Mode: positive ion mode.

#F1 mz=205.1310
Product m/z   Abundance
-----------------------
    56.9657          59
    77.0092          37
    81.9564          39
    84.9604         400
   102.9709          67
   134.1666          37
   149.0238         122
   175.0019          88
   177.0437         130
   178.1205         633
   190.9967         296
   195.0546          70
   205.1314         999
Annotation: Tentative composition C10H18N2NaO+.

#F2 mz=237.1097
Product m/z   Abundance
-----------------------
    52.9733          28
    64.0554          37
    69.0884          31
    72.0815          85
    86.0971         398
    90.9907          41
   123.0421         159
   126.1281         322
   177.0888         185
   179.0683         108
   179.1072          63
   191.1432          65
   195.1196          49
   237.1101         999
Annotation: Precursor loses C2H4O2 to 177.0888. By mass alone: 72.0815 C4H10N+. No formula scored well. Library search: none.

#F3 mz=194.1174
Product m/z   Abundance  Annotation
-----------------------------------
    58.0660         130    C3H8N+
    84.9604         319
   102.9709          58
   107.0497          23 C7H7O+ loss of C4H9NO
   120.9812          17
   135.0444         502 C8H7O2+ loss of C3H9N
   194.1179         999 precursor
Annotation: Tentatively (4-carboxyphenyl)methyl-trimethylazanium, C[N+](C)(C)Cc1ccc(C(=O)O)cc1 (C11H16NO2, [M]+). (p = 0.53).
Structure candidates for C11H16NO2 [M]+, most likely first: (4-carboxyphenyl)methyl-trimethylazanium, C[N+](C)(C)Cc1ccc(C(=O)O)cc1 53% | (3-carboxyphenyl)methyl-trimethylazanium, C[N+](C)(C)Cc1cccc(C(=O)O)c1 5% | other 42%

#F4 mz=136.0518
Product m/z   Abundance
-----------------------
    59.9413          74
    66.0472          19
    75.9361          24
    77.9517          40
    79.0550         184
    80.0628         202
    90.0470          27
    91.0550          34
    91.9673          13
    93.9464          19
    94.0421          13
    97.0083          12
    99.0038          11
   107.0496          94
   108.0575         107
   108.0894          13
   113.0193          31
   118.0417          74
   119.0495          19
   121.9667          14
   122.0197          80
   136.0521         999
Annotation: Precursor loses H2O to 118.0417, CO to 108.0575, CH2O2 to 90.0470. By mass alone: 107.0496 C7H7O+, 91.0550 C7H7+, 79.0550 C6H7+. Possible markers: 91.0550 (benzyl or tropylium). No formula scored well. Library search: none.

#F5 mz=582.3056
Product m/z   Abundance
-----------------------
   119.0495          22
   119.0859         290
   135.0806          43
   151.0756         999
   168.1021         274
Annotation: Formula candidates: C33H44NO8+, score 0.84. Top candidate: [M+H]+ of C33H43NO8. Under C33H44NO8+: assigned ions: 168.1021 C9H14NO2+, 151.0756 C9H11O2+, 135.0806 C9H11O+, 119.0859 C9H11+. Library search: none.

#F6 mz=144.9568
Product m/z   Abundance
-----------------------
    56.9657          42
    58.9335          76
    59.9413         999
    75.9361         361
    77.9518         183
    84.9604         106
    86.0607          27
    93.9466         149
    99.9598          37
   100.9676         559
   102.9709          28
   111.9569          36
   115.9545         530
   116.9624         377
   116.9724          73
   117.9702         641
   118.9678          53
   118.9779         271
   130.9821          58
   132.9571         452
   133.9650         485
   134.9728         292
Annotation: Reads as inorganic or metal-containing ion. (p = 0.80).

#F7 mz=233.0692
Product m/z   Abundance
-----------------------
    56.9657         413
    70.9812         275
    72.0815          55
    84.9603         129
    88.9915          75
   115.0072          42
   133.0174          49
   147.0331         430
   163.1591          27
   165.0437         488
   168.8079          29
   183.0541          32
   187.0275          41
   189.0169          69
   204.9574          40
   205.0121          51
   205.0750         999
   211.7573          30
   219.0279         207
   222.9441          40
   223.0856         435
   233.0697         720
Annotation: Reads as calcium adduct ion (CaC8H17O5+). (p = 0.61).

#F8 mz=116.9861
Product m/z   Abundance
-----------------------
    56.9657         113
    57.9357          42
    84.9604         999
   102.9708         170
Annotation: Reads as inorganic or metal-containing ion. (p = 0.80).

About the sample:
Instrument: Q Exactive
Preparation in this study: Commercial chemical standards in 96-well plate, positive-mode ESI, Q Exactive Orbitrap LC-MS/MS.
Run type: standard
Method: positive ESI, Q Exactive Orbitrap
Material: 3-METHOXYTYRAMINE
Study: MSMS-Chooser - GNPS00005
